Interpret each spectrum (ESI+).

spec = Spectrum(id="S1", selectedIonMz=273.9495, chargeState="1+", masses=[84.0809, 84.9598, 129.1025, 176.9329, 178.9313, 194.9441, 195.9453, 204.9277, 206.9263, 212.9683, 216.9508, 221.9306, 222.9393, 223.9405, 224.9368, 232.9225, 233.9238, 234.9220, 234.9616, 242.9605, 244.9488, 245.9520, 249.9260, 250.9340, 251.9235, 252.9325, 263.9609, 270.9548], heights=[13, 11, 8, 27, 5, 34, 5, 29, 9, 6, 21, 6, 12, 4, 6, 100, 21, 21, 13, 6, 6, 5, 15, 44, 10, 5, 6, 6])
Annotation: Reads as inorganic or metal-containing ion. Eluted at 12 s.

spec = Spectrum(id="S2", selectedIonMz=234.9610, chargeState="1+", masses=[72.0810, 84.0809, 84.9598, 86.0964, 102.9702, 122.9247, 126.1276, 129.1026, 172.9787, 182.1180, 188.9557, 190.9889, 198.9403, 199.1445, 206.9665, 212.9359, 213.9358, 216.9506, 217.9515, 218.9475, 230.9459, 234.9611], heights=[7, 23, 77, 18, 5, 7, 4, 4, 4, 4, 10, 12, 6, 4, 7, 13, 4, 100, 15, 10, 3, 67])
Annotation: Reads as inorganic or metal-containing ion. A better scan would help confirm this. Eluted at 13 s.

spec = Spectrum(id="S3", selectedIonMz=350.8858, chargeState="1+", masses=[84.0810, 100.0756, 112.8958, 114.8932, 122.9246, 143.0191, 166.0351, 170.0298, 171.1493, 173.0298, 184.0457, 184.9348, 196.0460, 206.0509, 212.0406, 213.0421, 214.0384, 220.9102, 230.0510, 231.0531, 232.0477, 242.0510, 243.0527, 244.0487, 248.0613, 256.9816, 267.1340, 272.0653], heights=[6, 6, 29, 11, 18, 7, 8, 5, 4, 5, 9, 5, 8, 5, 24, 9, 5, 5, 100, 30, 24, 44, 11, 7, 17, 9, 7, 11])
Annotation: Reads as inorganic or metal-containing ion. A better scan would help confirm this. Eluted at 15 s.

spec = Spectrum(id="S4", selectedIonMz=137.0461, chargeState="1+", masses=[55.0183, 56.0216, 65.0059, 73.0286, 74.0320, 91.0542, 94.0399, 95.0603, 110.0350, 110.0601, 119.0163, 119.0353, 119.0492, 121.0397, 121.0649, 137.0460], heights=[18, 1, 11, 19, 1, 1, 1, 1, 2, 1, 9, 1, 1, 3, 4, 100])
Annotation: C5H5N4O+; most likely C5H4N4O as [M+H]+. No structure assigned. Eluted at 20 s.

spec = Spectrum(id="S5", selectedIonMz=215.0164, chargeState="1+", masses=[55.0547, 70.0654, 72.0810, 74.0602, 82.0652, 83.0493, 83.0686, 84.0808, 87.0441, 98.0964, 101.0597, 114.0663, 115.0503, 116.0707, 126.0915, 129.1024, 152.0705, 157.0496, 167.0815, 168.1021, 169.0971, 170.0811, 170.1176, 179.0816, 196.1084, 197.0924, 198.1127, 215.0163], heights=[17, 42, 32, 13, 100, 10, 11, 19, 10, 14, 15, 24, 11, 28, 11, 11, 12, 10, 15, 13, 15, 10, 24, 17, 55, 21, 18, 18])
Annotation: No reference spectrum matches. No formula scored well. Low-mass fragments fit 87.0441 C4H7O2+. Eluted at 21 s.

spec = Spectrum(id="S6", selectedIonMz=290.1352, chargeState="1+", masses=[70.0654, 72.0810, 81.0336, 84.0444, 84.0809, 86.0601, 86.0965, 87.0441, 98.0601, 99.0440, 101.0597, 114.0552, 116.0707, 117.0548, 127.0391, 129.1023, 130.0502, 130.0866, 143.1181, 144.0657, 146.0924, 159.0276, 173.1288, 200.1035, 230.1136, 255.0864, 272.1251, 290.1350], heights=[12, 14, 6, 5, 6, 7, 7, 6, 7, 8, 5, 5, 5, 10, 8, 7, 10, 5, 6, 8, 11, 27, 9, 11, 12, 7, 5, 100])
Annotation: Tentative composition C11H20N3O6+. A better scan would help confirm this. Eluted at 21 s.
Assigned peaks: 70.0654 C4H8N+; 72.0810 C4H10N+; 81.0336 C5H5O+; 84.0444 C4H6NO+; 84.0809 C5H10N+; 86.0601 C4H8NO+; 86.0965 C5H12N+; 87.0441 C4H7O2+; 98.0601 C5H8NO+; 99.0440 C5H7O2+; 101.0597 C5H9O2+; 114.0552 C5H8NO2+; 116.0707 C5H10NO2+; 117.0548 C5H9O3+; 127.0391 C6H7O3+; 129.1023 C6H13N2O+; 130.0502 C5H8NO3+; 130.0866 C6H12NO2+; 143.1181 C7H15N2O+; 144.0657 C6H10NO3+; 146.0924 C5H12N3O2+; 159.0276 C4H5N3O4+•; 173.1288 C8H17N2O2+; 200.1035 C8H14N3O3+ (loss of C3H6O3); 230.1136 C9H16N3O4+ (loss of C2H4O2); 272.1251 C11H18N3O5+ (loss of H2O); 290.1350 C11H20N3O6+ (precursor)

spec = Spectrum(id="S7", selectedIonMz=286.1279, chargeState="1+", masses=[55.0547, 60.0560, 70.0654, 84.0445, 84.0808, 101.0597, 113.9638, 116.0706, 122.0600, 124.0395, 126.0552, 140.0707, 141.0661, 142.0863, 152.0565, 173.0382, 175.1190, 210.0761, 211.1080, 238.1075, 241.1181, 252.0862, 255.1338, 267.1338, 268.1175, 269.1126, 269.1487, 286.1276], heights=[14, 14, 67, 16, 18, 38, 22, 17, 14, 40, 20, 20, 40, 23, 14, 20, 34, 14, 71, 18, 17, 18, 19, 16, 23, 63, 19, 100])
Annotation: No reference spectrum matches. No formula scored well. Mass differences fit H2O to 268.1175, C6H10O4 to 140.0707. Low-mass fragments fit 142.0863 C7H12NO2+, 141.0661 C6H9N2O2+, 140.0707 C7H10NO2+, 126.0552 C6H8NO2+, 124.0395 C6H6NO2+, 122.0600 C7H8NO+, 116.0706 C5H10NO2+, 101.0597 C5H9O2+, 84.0808 C5H10N+, 84.0445 C4H6NO+, 70.0654 C4H8N+, 55.0547 C4H7+. Eluted at 21 s.

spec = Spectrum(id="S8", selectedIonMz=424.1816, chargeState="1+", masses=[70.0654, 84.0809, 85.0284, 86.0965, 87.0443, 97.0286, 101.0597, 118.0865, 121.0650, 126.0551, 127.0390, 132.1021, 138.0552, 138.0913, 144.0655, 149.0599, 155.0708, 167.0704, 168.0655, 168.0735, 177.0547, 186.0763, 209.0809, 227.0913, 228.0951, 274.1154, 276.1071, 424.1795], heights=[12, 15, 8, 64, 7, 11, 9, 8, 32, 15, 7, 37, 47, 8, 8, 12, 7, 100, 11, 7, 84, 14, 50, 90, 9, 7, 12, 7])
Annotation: Tentative composition C17H30NO11+. Another ion of the same compound would help confirm this. Eluted at 21 s.
Assigned peaks: 85.0284 C4H5O2+; 87.0443 C4H7O2+; 97.0286 C5H5O2+; 101.0597 C5H9O2+; 121.0650 C8H9O+; 127.0390 C6H7O3+; 149.0599 C9H9O2+; 155.0708 C8H11O3+; 167.0704 C9H11O3+; 168.0655 C8H10NO3+; 177.0547 C10H9O3+; 186.0763 C8H12NO4+; 209.0809 C11H13O4+; 227.0913 C11H15O5+; 276.1071 C11H18NO7+; 424.1795 C17H30NO11+ (precursor)

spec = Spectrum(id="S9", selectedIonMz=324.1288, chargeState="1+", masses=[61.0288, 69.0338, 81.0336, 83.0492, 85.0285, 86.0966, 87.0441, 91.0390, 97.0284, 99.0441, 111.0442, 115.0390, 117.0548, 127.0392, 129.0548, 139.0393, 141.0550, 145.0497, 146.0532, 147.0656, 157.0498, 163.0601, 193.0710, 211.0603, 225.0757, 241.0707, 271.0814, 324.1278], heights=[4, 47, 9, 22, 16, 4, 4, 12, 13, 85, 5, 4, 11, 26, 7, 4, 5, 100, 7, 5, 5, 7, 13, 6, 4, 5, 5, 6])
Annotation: C12H22NO9+; most likely C12H18O9 as [M+NH4]+. No structure assigned. Eluted at 24 s.
Assigned peaks: 69.0338 C4H5O+; 81.0336 C5H5O+; 83.0492 C5H7O+; 85.0285 C4H5O2+; 87.0441 C4H7O2+; 91.0390 C3H7O3+; 97.0284 C5H5O2+; 99.0441 C5H7O2+; 111.0442 C6H7O2+; 115.0390 C5H7O3+; 117.0548 C5H9O3+; 127.0392 C6H7O3+; 129.0548 C6H9O3+; 139.0393 C7H7O3+; 141.0550 C7H9O3+; 145.0497 C6H9O4+; 147.0656 C6H11O4+; 157.0498 C7H9O4+; 163.0601 C6H11O5+; 193.0710 C7H13O6+; 211.0603 C10H11O5+; 241.0707 C11H13O6+ (loss of CH9NO3); 271.0814 C12H15O7+ (loss of 2 H2O + NH3); 324.1278 C12H22NO9+ (precursor)

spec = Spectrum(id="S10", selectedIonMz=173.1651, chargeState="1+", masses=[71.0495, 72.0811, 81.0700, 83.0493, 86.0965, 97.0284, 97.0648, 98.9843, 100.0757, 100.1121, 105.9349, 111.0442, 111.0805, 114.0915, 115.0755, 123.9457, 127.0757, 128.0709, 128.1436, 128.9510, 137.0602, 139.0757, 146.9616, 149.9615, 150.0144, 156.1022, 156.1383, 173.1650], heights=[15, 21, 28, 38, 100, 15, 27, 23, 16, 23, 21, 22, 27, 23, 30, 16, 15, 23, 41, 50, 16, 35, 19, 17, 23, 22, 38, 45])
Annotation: C9H21N2O+; most likely C9H20N2O as [M+H]+. No structure assigned. Some main peaks are unassigned, so the spectrum may be mixed. Eluted at 29 s.

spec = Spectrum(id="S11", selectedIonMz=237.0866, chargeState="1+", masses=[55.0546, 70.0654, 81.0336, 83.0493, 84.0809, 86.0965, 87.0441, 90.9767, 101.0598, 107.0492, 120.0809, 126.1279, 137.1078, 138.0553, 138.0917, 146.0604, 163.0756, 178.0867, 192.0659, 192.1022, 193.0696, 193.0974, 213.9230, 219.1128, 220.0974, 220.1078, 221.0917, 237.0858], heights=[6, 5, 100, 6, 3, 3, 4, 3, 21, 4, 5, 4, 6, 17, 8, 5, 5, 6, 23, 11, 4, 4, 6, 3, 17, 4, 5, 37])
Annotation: Tentative composition C11H13N2O4+. Eluted at 30 s.
Assigned peaks: 55.0546 C4H7+; 70.0654 C4H8N+; 81.0336 C5H5O+; 83.0493 C5H7O+; 87.0441 C4H7O2+; 101.0598 C5H9O2+; 120.0809 C8H10N+; 137.1078 C8H13N2+ (loss of C3O4); 138.0553 C7H8NO2+ (loss of C4H5NO2); 138.0917 C8H12NO+ (loss of C3HNO3); 146.0604 C9H8NO+ (loss of C2H5NO3); 163.0756 C10H11O2+ (loss of CH2N2O2); 178.0867 C10H12NO2+ (loss of CHNO2); 192.0659 C10H10NO3+ (loss of CH3NO); 237.0858 C11H13N2O4+ (precursor)

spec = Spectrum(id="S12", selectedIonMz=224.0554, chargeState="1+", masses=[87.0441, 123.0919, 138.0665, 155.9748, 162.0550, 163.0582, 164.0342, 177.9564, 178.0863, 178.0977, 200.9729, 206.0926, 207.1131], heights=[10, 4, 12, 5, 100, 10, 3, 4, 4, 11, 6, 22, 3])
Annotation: C10H10NO5+; most likely C10H9NO5 as [M+H]+. No structure assigned. A better scan would help confirm this. Eluted at 32 s.
Assigned peaks: 87.0441 C4H7O2+; 162.0550 C9H8NO2+ (loss of CH2O3)
Chance of each structure for C10H9NO5 [M+H]+: 2,3-dihydro-3,5-dihydroxy-2-oxo-3-indoleacetic acid, O=C(O)CC1(O)C(=O)Nc2ccc(O)cc21 0.36; CC1(OC(=O)O)CC2=CC(=O)C(=O)C=C2N1 0.04; 4,6-dihydroxy-2-oxo-1,3-dihydroquinoline-4-carboxylic acid, O=C1CC(O)(C(=O)O)c2cc(O)ccc2N1 0.03; none of these 0.57

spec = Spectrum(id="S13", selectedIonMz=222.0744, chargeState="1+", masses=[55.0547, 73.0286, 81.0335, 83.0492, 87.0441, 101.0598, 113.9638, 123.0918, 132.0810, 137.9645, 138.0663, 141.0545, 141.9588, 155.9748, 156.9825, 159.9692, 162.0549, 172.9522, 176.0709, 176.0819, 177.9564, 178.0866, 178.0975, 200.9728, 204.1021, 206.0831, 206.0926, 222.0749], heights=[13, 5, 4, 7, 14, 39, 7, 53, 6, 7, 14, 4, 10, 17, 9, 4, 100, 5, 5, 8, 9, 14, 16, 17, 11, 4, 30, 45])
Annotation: Tentative composition C9H13NNaO4+. Another ion of the same compound would help confirm this. Eluted at 33 s.

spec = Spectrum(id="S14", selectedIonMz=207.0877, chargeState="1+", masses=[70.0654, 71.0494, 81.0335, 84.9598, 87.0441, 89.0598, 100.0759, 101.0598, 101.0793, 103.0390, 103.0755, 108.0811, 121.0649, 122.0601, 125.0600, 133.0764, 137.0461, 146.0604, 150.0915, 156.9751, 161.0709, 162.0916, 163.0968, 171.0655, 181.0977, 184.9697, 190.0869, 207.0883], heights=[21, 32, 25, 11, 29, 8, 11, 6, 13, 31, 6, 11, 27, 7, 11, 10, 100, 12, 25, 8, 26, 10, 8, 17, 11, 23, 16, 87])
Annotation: C9H11N4O2+; most likely C9H10N4O2 as [M+H]+. No structure assigned. Eluted at 35 s.
Assigned peaks: 70.0654 C4H8N+; 71.0494 C4H7O+; 81.0335 C5H5O+; 87.0441 C4H7O2+; 101.0598 C5H9O2+; 108.0811 C7H10N+ (loss of C2HN3O2); 122.0601 C7H8NO+ (loss of C2H3N3O); 125.0600 C7H9O2+ (loss of C2H2N4); 133.0764 C8H9N2+ (loss of CH2N2O2); 137.0461 C5H5N4O+ (loss of C4H6O); 207.0883 C9H11N4O2+ (precursor)
Chance of each structure for C9H10N4O2 [M+H]+: CC(=O)CCn1cnc2c(=O)[nH]cnc21 (in silico) 0.09; CC(=O)CCn1cnc2nc[nH]c(=O)c21 (in silico) 0.05; 9-(oxolan-2-yl)-1H-purin-6-one, O=c1[nH]cnc2c1ncn2C1CCCO1 0.04; 9-[(Z)-4-hydroxybut-2-enyl]-1H-purin-6-one, O=c1[nH]cnc2c1ncn2CC=CCO 0.03; none of these 0.79

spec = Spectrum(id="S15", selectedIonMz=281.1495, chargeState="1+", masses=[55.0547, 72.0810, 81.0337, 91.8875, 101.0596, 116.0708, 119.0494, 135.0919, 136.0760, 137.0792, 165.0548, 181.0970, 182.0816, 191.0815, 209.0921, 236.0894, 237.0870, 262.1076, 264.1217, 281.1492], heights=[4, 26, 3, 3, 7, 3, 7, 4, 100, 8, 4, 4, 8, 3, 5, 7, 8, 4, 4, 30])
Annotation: [M+H]+ of C14H20N2O4; a weak lead is Val-Tyr, CC(C)C(N)C(=O)NC(Cc1ccc(O)cc1)C(=O)O or something close to it. Eluted at 37 s.
Assigned peaks: 72.0810 C4H10N+; 101.0596 C5H9O2+; 119.0494 C8H7O+; 135.0919 C8H11N2+; 136.0760 C8H10NO+; 182.0816 C9H12NO3+ (loss of C5H9NO); 209.0921 C10H13N2O3+ (loss of C4H8O); 237.0870 C11H13N2O4+ (loss of C3H8); 281.1492 C14H21N2O4+ (precursor)
Chance of each structure for C14H20N2O4 [M+H]+: Val-Tyr, CC(C)C(N)C(=O)NC(Cc1ccc(O)cc1)C(=O)O 0.21; Tyrosyl-Valine, CC(C)C(NC(=O)C(N)Cc1ccc(O)cc1)C(=O)O 0.05; none of these 0.74

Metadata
Organism: Homo sapiens
Mass spectrometer: Q Exactive
Sample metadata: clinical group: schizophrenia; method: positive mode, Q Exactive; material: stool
Title: Schizophrenia and aging study
Tags: Metabolomics, Stool, LC/MS
